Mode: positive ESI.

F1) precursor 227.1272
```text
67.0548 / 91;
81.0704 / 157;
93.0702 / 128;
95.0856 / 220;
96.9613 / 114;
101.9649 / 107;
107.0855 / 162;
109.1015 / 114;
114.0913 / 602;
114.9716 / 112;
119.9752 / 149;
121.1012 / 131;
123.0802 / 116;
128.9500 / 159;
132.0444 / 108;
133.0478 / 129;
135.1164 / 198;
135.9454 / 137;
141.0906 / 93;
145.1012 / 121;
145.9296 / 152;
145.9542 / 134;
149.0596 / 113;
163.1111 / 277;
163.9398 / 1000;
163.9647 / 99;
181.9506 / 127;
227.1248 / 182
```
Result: Best ion formula, uncertain: C12H19O4+. Much of the strong signal is not assigned to this ion. Eluted at 502 s.

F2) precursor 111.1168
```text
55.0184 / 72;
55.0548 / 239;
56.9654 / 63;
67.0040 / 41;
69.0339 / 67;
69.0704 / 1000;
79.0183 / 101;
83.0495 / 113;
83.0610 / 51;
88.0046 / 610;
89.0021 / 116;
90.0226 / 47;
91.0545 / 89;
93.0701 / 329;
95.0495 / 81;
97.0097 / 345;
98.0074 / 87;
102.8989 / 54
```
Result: Composition C8H15+; not identified further. Eluted at 502 s.

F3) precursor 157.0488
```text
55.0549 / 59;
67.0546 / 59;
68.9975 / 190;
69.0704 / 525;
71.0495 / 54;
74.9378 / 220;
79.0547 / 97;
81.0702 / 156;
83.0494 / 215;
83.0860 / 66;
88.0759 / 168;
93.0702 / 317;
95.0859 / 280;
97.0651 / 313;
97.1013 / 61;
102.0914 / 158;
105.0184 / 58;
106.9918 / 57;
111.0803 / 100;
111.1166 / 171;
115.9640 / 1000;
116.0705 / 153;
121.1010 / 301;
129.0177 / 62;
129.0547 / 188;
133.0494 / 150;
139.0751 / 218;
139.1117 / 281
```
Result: Best ion formula, uncertain: C7H9O4+. A better scan would help confirm this. Much of the strong signal is not assigned to this ion. Eluted at 504 s.

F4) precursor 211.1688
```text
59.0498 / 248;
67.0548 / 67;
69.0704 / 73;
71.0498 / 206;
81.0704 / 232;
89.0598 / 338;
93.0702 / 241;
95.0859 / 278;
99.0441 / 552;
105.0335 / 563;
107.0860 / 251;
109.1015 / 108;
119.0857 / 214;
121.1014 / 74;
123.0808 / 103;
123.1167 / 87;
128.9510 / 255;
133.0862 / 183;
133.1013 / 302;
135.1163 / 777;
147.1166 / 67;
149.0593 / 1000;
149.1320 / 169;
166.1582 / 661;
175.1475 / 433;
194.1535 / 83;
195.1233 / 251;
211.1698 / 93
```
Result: Fragments: 175.1475 C13H19+, 135.1163 C10H15+, 99.0441 C5H7O2+. Composition C13H23O2+; not identified further. (p = 0.99). Eluted at 506 s.

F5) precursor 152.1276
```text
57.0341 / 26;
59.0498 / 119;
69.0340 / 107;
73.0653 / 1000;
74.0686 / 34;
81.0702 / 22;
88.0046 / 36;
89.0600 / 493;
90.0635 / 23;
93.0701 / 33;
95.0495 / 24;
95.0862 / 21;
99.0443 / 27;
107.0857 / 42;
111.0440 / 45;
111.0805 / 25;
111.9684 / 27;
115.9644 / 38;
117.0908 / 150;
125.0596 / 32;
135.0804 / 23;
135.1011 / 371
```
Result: [M+NH4]+ of C6H14O3, probably 2-(2-Ethoxyethoxy)ethanol, CCOCCOCCO. Class: Organooxygen compounds. (p = 0.78). Eluted at 507 s.
Candidates for C6H14O3 [M+NH4]+, with the chance of each: 2-(2-Ethoxyethoxy)ethanol, CCOCCOCCO (78%); none of these (22%)

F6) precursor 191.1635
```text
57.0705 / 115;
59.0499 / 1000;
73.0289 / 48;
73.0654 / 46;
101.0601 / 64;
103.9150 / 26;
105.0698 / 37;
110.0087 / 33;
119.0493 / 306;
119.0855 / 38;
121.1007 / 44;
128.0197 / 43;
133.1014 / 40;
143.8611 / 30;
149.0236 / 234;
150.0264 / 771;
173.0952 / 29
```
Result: Best ion formula, uncertain: C10H23O3+. Eluted at 507 s.

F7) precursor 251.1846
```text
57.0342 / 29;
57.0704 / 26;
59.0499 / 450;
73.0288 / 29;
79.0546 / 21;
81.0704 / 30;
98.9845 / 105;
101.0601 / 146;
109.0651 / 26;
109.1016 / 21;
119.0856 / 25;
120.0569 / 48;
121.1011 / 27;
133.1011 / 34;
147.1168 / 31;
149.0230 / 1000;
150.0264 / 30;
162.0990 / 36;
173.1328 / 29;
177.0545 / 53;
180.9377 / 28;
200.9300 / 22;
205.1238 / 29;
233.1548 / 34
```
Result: Best ion formula, uncertain: C12H27O5+. This spectrum alone may not be enough to confirm it. Much of the strong signal is not assigned to this ion. Eluted at 508 s.

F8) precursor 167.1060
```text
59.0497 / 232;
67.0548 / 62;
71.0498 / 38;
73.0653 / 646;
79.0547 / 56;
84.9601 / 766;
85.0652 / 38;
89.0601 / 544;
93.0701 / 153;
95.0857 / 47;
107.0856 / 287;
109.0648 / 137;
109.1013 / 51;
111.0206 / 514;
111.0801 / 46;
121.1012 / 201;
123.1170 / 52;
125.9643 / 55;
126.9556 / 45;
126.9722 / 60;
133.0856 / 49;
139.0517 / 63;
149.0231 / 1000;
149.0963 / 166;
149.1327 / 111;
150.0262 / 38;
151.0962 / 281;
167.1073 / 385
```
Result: Best ion formula, uncertain: C10H15O2+. Eluted at 509 s.

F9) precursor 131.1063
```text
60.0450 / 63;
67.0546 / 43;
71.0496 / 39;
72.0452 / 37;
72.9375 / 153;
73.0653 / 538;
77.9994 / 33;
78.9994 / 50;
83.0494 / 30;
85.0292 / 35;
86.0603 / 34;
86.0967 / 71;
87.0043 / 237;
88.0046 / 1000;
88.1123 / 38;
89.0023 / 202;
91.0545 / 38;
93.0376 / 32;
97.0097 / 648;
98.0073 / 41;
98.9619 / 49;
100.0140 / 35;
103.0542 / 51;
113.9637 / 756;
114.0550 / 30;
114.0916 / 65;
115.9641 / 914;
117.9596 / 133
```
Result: Ion C7H15O2+, likely [M+H]+ of C7H14O2; structure open. Much of the strong signal is not assigned to this ion. Eluted at 510 s.

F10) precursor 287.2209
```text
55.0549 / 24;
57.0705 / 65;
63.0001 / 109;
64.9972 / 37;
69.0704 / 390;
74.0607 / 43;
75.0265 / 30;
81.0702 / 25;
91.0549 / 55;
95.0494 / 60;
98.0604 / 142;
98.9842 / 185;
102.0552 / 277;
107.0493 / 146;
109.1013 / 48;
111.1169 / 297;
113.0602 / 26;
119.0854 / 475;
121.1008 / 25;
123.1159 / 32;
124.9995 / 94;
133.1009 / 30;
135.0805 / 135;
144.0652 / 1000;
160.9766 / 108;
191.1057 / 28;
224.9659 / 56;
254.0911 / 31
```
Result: Best ion formula, uncertain: C16H31O4+. Much of the strong signal is not assigned to this ion. Eluted at 510 s.

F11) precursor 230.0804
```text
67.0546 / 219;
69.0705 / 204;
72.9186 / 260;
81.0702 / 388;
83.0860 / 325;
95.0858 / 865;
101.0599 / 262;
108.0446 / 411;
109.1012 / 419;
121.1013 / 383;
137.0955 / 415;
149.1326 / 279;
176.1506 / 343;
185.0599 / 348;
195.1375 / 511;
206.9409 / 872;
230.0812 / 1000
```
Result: Best ion formula, uncertain: C13H12NO3+. A better scan would help confirm this. Eluted at 511 s.

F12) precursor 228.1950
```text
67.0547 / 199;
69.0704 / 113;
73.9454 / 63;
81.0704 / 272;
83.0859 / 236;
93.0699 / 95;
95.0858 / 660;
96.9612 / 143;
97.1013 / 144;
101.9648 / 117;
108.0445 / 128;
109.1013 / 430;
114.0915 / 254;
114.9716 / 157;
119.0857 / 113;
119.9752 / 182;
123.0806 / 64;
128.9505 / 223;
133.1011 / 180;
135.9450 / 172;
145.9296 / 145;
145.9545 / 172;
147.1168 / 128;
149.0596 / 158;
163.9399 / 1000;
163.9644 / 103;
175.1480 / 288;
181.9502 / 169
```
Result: Composition C13H26NO2+; not identified further. (p = 1.00). Eluted at 511 s.

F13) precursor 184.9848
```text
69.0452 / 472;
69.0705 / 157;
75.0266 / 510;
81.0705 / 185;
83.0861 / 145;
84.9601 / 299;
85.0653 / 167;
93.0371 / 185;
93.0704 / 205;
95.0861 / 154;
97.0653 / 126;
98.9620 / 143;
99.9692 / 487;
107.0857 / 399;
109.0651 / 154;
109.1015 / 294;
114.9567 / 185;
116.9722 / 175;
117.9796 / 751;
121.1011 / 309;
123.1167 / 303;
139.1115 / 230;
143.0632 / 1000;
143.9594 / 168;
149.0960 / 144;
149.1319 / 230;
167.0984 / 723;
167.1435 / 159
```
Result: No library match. No formula scored well. Eluted at 512 s.

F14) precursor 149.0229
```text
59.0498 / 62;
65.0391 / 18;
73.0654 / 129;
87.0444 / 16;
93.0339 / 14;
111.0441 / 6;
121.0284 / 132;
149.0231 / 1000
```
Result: Composition C8H5O3+; not identified further. Eluted at 512 s.

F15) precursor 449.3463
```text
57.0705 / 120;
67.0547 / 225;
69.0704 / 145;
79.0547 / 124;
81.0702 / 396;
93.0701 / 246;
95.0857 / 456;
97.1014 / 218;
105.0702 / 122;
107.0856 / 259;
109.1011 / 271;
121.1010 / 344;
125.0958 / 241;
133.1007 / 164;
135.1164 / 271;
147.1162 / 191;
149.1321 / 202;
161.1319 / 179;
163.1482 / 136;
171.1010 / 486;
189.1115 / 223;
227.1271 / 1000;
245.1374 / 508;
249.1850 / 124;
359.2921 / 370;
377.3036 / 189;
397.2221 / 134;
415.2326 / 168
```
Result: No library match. Formula candidates: C24H49O7+, score 0.81. The first would be C24H48O7 as [M+H]+. Under C24H49O7+: main product ions: 245.1374 C12H21O5+, 227.1271 C12H19O4+, 171.1010 C9H15O3+. Eluted at 513 s.

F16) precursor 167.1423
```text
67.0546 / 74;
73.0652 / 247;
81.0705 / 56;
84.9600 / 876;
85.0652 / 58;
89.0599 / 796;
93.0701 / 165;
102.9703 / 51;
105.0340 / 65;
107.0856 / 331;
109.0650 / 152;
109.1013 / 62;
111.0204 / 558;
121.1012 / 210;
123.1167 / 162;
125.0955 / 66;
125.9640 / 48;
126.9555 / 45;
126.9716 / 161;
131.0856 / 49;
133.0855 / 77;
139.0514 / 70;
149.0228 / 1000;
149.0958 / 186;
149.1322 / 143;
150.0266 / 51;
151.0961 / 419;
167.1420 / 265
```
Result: Composition C11H19O+; not identified further. Another ion of the same compound would help confirm this. Much of the strong signal is not assigned to this ion. Eluted at 513 s.

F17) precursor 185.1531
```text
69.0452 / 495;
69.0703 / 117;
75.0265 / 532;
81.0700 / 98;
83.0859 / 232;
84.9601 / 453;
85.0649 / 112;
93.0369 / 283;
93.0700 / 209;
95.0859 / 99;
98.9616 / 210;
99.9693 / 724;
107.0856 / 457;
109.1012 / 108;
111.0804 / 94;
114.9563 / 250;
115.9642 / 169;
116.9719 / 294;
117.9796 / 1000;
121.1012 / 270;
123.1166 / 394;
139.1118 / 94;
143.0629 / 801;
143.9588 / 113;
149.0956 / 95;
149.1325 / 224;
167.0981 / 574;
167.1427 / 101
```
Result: Main product ions: 123.1166 C9H15+, 121.1012 C9H13+, 107.0856 C8H11+. Ion C11H21O2+, likely [M+H]+ of C11H20O2; structure open. Much of the strong signal is not assigned to this ion. Eluted at 514 s.

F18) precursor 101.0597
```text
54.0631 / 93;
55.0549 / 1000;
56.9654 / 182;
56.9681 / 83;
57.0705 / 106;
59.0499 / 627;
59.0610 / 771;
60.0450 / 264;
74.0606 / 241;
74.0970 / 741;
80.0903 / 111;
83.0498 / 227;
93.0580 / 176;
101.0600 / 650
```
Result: Main product ions: 83.0498 C5H7O+, 59.0499 C3H7O+, 57.0705 C4H9+, 55.0549 C4H7+. [M+H]+ of C5H8O2; probably 5-valerolactone, O=C1CCCCO1 or a near isomer. Eluted at 517 s.

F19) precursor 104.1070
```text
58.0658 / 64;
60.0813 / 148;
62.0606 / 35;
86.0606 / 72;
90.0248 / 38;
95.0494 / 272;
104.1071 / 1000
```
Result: Best ion formula, uncertain: C5H14NO+. Eluted at 518 s.

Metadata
Organisms in the study include: Bacteria, Fungi
Mass spectrometer: Q Exactive Plus
Study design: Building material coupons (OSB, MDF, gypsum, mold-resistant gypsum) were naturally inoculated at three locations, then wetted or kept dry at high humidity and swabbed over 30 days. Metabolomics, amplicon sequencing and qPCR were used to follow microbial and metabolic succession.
Material: building material coupon swab
Setting: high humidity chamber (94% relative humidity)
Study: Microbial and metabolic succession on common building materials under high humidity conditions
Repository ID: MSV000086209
